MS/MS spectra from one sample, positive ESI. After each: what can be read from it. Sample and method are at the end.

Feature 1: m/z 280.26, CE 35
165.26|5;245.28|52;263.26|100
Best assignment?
Ion formula probably C18H34NO+. This spectrum alone may not be enough to confirm it. tR 51.7 min.

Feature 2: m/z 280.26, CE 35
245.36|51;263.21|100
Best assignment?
Ion formula probably C18H34NO+. This spectrum alone may not be enough to confirm it. tR 51.7 min.

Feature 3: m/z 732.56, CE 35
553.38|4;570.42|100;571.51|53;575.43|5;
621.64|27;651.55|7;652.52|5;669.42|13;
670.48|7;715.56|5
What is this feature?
Ion formula probably C40H78NO10+. This spectrum alone may not be enough to confirm it. tR 51.9 min.

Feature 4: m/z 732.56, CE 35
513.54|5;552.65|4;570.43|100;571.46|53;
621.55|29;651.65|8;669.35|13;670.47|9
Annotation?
Ion formula probably C40H78NO10+. This spectrum alone may not be enough to confirm it. tR 51.9 min.

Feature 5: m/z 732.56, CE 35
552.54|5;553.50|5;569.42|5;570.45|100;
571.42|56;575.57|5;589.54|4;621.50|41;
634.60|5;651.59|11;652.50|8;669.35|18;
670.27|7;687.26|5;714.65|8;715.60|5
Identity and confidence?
Ion formula probably C40H78NO10+. This spectrum alone may not be enough to confirm it. tR 52.0 min.

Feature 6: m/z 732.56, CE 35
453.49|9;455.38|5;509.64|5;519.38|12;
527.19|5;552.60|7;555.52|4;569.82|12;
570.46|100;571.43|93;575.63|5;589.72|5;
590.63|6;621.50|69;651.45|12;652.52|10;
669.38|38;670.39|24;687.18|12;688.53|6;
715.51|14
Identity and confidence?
Ion formula probably C40H78NO10+. This spectrum alone may not be enough to confirm it. tR 52.0 min.

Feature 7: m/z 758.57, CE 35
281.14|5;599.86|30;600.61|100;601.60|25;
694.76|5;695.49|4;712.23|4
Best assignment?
Ion formula probably C42H81NO8P+. This spectrum alone may not be enough to confirm it. tR 52.5 min.

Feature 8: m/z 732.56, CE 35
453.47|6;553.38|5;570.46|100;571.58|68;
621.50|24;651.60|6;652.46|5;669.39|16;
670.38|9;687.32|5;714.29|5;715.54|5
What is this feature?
Ion formula probably C40H78NO10+. This spectrum alone may not be enough to confirm it. tR 53.1 min.

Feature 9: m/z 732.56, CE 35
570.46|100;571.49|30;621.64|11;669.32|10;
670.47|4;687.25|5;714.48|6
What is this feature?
Ion formula probably C40H78NO10+. This spectrum alone may not be enough to confirm it. tR 53.2 min.

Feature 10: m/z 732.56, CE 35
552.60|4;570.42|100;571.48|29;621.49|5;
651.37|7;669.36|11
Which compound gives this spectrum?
Ion formula probably C40H78NO10+. This spectrum alone may not be enough to confirm it. tR 53.2 min.

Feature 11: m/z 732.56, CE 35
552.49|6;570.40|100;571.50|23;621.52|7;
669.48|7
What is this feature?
Ion formula probably C40H78NO10+. This spectrum alone may not be enough to confirm it. tR 53.2 min.

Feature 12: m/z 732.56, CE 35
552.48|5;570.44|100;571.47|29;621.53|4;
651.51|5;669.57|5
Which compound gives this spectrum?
Ion formula probably C40H78NO10+. This spectrum alone may not be enough to confirm it. tR 53.3 min.

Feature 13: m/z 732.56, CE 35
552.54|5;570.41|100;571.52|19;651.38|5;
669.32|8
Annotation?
Ion formula probably C40H78NO10+. This spectrum alone may not be enough to confirm it. tR 53.3 min.

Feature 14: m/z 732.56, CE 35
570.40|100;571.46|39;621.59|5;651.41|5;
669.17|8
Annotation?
Ion formula probably C40H78NO10+. This spectrum alone may not be enough to confirm it. tR 53.3 min.

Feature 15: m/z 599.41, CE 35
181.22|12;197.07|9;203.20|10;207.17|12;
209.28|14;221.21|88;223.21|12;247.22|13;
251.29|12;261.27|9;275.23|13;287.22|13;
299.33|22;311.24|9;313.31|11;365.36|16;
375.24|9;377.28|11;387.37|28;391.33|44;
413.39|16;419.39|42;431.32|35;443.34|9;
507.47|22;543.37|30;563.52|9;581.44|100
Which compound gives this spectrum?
Ion formula probably C40H55O4+. This spectrum alone may not be enough to confirm it. tR 53.4 min.

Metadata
Listed for the study as a whole: Medicago truncatula, blank sample
Acquired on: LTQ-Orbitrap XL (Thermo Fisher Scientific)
Run details: cultivar: Jemalong A17; tissue: shoot; treatment: Unlabeled; organism: Medicago truncatula
Study: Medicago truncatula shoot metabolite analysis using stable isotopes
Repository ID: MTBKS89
